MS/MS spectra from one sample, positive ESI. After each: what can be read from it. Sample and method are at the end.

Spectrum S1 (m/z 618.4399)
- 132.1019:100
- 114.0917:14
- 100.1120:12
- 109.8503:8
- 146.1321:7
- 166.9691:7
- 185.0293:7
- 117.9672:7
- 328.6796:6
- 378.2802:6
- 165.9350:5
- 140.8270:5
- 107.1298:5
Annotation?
By mass alone: 132.1019 C6H14NO2+, 114.0917 C6H12NO+, 100.1120 C6H14N+. Eluted at 12.0 min.

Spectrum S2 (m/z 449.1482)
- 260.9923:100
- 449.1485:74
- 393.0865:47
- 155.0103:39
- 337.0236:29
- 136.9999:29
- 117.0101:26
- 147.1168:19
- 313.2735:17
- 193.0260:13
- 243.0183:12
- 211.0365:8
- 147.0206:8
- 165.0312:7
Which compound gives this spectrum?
Formula candidates: C19H31O8P2+, score 0.23. Losses from the precursor: C4H8 to 393.0865. By mass alone: 147.1168 C11H15+. Eluted at 12.2 min.

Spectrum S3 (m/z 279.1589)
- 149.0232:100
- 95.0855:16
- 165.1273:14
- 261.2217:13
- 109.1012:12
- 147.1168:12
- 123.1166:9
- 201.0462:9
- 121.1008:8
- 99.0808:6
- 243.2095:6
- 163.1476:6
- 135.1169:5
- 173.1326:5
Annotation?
Likely formula C16H22O4 ([M+H]+, ion C16H23O4+). Class: Benzene and substituted derivatives. Confidence 0.94. Eluted at 12.2 min.
Possible structures for C16H22O4 [M+H]+ (probability): Dibutyl phthalate, CCCCOC(=O)c1ccccc1C(=O)OCCCC 30% | Diisobutyl phthalate, CC(C)COC(=O)c1ccccc1C(=O)OCC(C)C 10% | MEHP, CCCCC(CC)COC(=O)c1ccccc1C(=O)O 4% | none of these 56%
Peaks: 95.0855: C7H11+ | 99.0808: C6H11O+ | 109.1012: C8H13+ | 121.1008: C9H13+ | 123.1166: C9H15+ | 135.1169: C10H15+ | 147.1168: C11H15+ | 149.0232: C8H5O3+ | 163.1476: C12H19+ | 165.1273: C11H17O+ | 173.1326: C13H17+

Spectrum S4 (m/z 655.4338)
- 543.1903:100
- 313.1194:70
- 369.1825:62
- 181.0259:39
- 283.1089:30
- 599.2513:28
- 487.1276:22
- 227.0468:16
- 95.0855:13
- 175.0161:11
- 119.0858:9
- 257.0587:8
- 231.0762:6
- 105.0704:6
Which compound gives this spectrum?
By mass alone: 119.0858 C9H11+, 105.0704 C8H9+, 95.0855 C7H11+. Eluted at 12.6 min.

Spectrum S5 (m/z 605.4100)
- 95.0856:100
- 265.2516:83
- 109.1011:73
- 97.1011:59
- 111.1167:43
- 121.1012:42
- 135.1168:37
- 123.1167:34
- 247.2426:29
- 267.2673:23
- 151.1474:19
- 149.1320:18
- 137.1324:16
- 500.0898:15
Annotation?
By mass alone: 151.1474 C11H19+, 149.1320 C11H17+, 137.1324 C10H17+, 135.1168 C10H15+, 123.1167 C9H15+, 121.1012 C9H13+, 111.1167 C8H15+, 109.1011 C8H13+, 97.1011 C7H13+, 95.0856 C7H11+. Eluted at 12.9 min.

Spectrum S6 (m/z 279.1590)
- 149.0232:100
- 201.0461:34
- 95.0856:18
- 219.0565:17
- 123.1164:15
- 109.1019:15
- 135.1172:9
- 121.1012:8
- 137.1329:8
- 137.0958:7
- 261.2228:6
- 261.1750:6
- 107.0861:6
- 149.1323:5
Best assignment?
Likely formula C16H22O4 ([M+H]+, ion C16H23O4+). Confidence 0.99. Eluted at 13.4 min.
Possible structures for C16H22O4 [M+H]+ (probability): Dibutyl phthalate, CCCCOC(=O)c1ccccc1C(=O)OCCCC 30% | Diisobutyl phthalate, CC(C)COC(=O)c1ccccc1C(=O)OCC(C)C 7% | none of these 63%
Peaks: 95.0856: C7H11+ | 107.0861: C8H11+ | 109.1019: C8H13+ | 121.1012: C9H13+ | 123.1164: C9H15+ | 135.1172: C10H15+ | 137.0958: C9H13O+ | 137.1329: C10H17+ | 149.0232: C8H5O3+ | 149.1323: C11H17+

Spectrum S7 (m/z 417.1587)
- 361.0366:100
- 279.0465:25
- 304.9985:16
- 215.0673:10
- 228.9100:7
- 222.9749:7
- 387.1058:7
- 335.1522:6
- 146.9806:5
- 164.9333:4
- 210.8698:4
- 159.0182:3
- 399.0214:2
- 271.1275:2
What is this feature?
Tentative composition C19H31O6P2+. This scan alone may not settle the call. Some main peaks are unassigned, so the spectrum may be mixed. Eluted at 14.1 min.

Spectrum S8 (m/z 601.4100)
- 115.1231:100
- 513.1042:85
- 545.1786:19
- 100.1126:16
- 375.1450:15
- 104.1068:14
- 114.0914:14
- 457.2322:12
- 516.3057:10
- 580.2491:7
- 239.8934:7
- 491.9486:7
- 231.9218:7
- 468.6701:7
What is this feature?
By mass alone: 115.1231 C6H15N2+, 114.0914 C6H12NO+, 104.1068 C5H14NO+, 100.1126 C6H14N+. Eluted at 14.1 min.

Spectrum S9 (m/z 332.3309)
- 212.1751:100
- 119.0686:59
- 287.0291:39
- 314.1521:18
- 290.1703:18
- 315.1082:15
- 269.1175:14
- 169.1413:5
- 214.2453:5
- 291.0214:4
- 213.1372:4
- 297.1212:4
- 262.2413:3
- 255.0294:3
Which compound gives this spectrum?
Ion formula C23H42N+; adduct and structure open. This scan alone may not settle the call. Some main peaks are unassigned, so the spectrum may be mixed. Eluted at 14.8 min.

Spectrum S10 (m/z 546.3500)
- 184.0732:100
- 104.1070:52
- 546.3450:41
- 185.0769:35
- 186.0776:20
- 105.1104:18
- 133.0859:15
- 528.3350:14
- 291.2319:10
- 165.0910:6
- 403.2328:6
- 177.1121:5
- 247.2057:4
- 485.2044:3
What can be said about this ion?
By mass alone: 133.0859 C6H13O3+, 104.1070 C5H14NO+. Eluted at 14.8 min.

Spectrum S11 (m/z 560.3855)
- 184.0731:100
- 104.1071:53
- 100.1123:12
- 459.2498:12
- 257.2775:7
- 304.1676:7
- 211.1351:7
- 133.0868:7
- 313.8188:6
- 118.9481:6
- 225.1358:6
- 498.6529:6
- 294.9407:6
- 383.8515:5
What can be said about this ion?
By mass alone: 133.0868 C6H13O3+, 104.1071 C5H14NO+, 100.1123 C6H14N+. Eluted at 14.9 min.

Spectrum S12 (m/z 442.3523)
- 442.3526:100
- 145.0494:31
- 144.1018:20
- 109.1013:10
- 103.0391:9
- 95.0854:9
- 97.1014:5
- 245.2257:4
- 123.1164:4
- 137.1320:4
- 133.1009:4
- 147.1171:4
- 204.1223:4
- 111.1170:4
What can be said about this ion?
Tentative composition C25H48NO5+. Confidence 0.59. Eluted at 15.5 min.
Peaks: 95.0854: C7H11+ | 97.1014: C7H13+ | 103.0391: C4H7O3+ | 109.1013: C8H13+ | 111.1170: C8H15+ | 123.1164: C9H15+ | 133.1009: C10H13+ | 137.1320: C10H17+ | 144.1018: C7H14NO2+ | 145.0494: C6H9O4+ | 147.1171: C11H15+ | 204.1223: C9H18NO4+ | 442.3526: precursor

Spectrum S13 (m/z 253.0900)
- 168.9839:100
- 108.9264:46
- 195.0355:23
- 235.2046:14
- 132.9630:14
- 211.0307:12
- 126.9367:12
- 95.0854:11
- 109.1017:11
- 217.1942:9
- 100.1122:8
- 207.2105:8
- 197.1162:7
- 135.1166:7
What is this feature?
By mass alone: 135.1166 C10H15+, 109.1017 C8H13+, 95.0854 C7H11+. Eluted at 15.7 min.

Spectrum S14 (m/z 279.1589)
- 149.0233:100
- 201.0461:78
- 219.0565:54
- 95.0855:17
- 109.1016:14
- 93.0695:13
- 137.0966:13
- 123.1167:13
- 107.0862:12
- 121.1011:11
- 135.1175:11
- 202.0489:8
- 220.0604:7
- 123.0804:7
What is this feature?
Likely formula C16H22O4 ([M+H]+, ion C16H23O4+). Class: Benzene and substituted derivatives. Confidence 0.98. Eluted at 16.2 min.
Possible structures for C16H22O4 [M+H]+ (probability): Dibutyl phthalate, CCCCOC(=O)c1ccccc1C(=O)OCCCC 30% | Diisobutyl phthalate, CC(C)COC(=O)c1ccccc1C(=O)OCC(C)C 7% | none of these 63%
Peaks: 93.0695: C7H9+ | 95.0855: C7H11+ | 107.0862: C8H11+ | 109.1016: C8H13+ | 121.1011: C9H13+ | 123.0804: C8H11O+ | 123.1167: C9H15+ | 135.1175: C10H15+ | 137.0966: C9H13O+ | 149.0233: C8H5O3+

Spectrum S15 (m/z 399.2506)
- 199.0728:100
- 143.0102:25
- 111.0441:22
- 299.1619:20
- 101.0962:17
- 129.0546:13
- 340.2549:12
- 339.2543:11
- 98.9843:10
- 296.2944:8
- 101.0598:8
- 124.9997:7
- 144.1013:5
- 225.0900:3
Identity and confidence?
[M+H]+ of C18H39O7P; probably Tri(butoxyethyl)phosphate, CCCCOCCOP(=O)(OCCOCCCC)OCCOCCCC or a near isomer. Confidence 0.88. Eluted at 16.2 min.
Possible structures for C18H39O7P [M+H]+ (probability): Tri(butoxyethyl)phosphate, CCCCOCCOP(=O)(OCCOCCCC)OCCOCCCC 44% | none of these 56%
Peaks: 98.9843: H4O4P+ | 101.0598: C5H9O2+ | 101.0962: C6H13O+ | 111.0441: C6H7O2+ | 124.9997: C2H6O4P+ | 129.0546: C6H9O3+ | 143.0102: C2H8O5P+ | 199.0728: C6H16O5P+ | 299.1619: C12H28O6P+

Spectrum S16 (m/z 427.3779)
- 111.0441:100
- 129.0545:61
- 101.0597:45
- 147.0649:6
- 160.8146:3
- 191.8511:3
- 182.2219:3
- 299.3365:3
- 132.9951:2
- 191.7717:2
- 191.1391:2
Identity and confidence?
Likely formula C26H50O4 ([M+H]+, ion C26H51O4+). Class: Fatty Acyls. Confidence 0.99. Eluted at 16.3 min.
Possible structures for C26H50O4 [M+H]+ (probability): bis(8-methylnonyl) hexanedioate, CC(C)CCCCCCCOC(=O)CCCCC(=O)OCCCCCCCC(C)C 21% | didecyl hexanedioate, CCCCCCCCCCOC(=O)CCCCC(=O)OCCCCCCCCCC 8% | bis(5-methyl-2-propan-2-ylhexyl) hexanedioate, CC(C)CCC(COC(=O)CCCCC(=O)OCC(CCC(C)C)C(C)C)C(C)C 3% | none of these 68%
Peaks: 101.0597: C5H9O2+ | 111.0441: C6H7O2+ | 129.0545: C6H9O3+ | 147.0649: C6H11O4+

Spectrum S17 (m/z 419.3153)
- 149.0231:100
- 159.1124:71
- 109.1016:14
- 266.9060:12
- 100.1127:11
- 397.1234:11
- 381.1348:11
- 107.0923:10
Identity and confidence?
Tentative composition C26H43O4+. Eluted at 16.3 min.

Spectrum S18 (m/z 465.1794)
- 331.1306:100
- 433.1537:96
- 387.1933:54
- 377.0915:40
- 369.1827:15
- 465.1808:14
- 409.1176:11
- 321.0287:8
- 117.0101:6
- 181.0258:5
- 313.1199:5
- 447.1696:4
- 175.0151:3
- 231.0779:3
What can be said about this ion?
Formula candidates: C20H35O8P2+, score 0.60. The first would be C20H34O8P2 as [M+H]+. Assuming C20H35O8P2+: fragments: 447.1696 C20H33O7P2+, 433.1537 C19H31O7P2+, 409.1176 C16H27O8P2+, 377.0915 C15H23O7P2+, 369.1827 C19H30O5P+, 321.0287 C11H15O7P2+, 313.1199 C15H22O5P+, 181.0258 C5H10O5P+. Losses from the precursor: CH4O to 433.1537, C4H8 to 409.1176. Eluted at 16.5 min.

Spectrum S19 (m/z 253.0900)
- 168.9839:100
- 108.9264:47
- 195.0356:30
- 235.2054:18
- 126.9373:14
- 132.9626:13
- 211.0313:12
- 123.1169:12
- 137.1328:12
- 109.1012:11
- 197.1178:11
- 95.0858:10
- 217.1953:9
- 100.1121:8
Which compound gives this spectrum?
By mass alone: 123.1169 C9H15+, 109.1012 C8H13+, 95.0858 C7H11+. Eluted at 16.8 min.

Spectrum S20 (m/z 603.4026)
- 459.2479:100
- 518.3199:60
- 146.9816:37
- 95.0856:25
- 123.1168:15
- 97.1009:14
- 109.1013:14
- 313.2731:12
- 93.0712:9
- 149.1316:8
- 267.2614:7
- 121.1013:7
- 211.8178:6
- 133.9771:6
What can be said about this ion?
By mass alone: 123.1168 C9H15+, 121.1013 C9H13+, 109.1013 C8H13+, 97.1009 C7H13+, 95.0856 C7H11+. Eluted at 16.8 min.

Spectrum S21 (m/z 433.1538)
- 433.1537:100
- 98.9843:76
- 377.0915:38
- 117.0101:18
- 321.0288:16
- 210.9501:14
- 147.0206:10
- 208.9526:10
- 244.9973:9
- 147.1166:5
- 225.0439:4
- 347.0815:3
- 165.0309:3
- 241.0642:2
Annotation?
Tentative composition C19H31O7P2+. Confidence 0.53. Eluted at 16.9 min.
Possible structures for C19H30O7P2 [M+H]+ (probability): CC(C)(C)c1ccc(OP2(=O)OCC3(COP(=O)(O)C3)CO2)c(C(C)(C)C)c1 (in silico) 13% | none of these 87%
Peaks: 98.9843: H4O4P+ | 147.0206: C5H8O3P+ | 147.1166: C11H15+ | 225.0439: C7H15O4P2+ | 244.9973: C5H11O7P2+ | 321.0288: C11H15O7P2+ | 347.0815: C14H21O6P2+ (C5H10O lost) | 377.0915: C15H23O7P2+ (C4H8 lost) | 433.1537: precursor

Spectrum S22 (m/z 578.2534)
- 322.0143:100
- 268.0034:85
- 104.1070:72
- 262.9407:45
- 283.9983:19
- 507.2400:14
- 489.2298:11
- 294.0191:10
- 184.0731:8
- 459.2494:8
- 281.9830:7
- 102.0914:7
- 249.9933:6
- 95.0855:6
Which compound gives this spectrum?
By mass alone: 104.1070 C5H14NO+, 102.0914 C5H12NO+, 95.0855 C7H11+. Eluted at 17.7 min.

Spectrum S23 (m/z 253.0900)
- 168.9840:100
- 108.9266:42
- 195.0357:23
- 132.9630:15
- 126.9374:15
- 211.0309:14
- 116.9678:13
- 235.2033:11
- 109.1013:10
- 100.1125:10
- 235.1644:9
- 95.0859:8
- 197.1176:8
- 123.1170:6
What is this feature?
By mass alone: 123.1170 C9H15+, 109.1013 C8H13+, 95.0859 C7H11+. Eluted at 17.9 min.

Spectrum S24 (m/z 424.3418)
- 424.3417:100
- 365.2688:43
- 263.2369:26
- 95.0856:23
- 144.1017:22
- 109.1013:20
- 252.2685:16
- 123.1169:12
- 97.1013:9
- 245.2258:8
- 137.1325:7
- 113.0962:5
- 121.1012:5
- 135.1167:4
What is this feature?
Tentative composition C25H46NO4+. Class: Fatty Acyls. Confidence 0.69. Eluted at 17.9 min.
Peaks: 95.0856: C7H11+ | 97.1013: C7H13+ | 109.1013: C8H13+ | 113.0962: C7H13O+ | 121.1012: C9H13+ | 123.1169: C9H15+ | 135.1167: C10H15+ | 137.1325: C10H17+ | 144.1017: C7H14NO2+ | 245.2258: C18H29+ | 252.2685: C17H34N+ | 263.2369: C18H31O+ | 365.2688: C22H37O4+ (C3H9N lost) | 424.3417: precursor

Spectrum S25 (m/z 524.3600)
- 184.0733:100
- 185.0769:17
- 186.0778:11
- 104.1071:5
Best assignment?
Tentative composition C26H53NO7P+. What was isolated is the M+2 isotope of that ion. Confidence 0.82. Eluted at 18.1 min.

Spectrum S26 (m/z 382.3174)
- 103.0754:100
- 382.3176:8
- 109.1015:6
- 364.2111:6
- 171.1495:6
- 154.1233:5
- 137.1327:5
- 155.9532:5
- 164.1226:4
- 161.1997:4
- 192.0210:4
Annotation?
Formula candidates: C20H40N5O2+, score 0.44. By mass alone: 171.1495 C9H19N2O+, 109.1015 C8H13+, 103.0754 C5H11O2+. Eluted at 18.4 min.

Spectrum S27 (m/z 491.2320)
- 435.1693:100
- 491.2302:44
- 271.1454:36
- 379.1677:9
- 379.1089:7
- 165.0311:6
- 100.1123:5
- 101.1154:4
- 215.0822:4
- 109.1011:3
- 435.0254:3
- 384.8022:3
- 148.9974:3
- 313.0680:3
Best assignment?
Formula candidates: C18H36N4NaO10+, score 0.09. Losses from the precursor: C4H8 to 435.1693. Eluted at 18.7 min.

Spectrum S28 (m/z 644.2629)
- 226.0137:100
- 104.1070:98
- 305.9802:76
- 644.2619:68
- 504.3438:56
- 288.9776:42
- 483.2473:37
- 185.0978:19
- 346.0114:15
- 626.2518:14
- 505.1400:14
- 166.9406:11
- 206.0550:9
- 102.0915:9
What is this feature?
Losses from the precursor: H2O to 626.2518. By mass alone: 104.1070 C5H14NO+, 102.0915 C5H12NO+. Eluted at 18.9 min.

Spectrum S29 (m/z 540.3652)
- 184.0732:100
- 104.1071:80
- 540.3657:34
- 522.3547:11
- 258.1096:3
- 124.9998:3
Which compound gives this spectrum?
Likely formula C26H54NO8P ([M+H]+, ion C26H55NO8P+). Class: Glycerophospholipids. Confidence 0.91. Eluted at 19.0 min.
Peaks: 104.1071: C5H14NO+ | 184.0732: C5H15NO4P+ | 522.3547: C26H53NO7P+ (H2O lost) | 540.3657: precursor

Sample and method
Source: Mus musculus
Acquired on: LTQ Orbitrap Velos
Study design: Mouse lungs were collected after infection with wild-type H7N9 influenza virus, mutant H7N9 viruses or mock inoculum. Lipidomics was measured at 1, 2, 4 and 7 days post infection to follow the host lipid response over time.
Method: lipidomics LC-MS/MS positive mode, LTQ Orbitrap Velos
Time: 7 days
Material: lung
Project: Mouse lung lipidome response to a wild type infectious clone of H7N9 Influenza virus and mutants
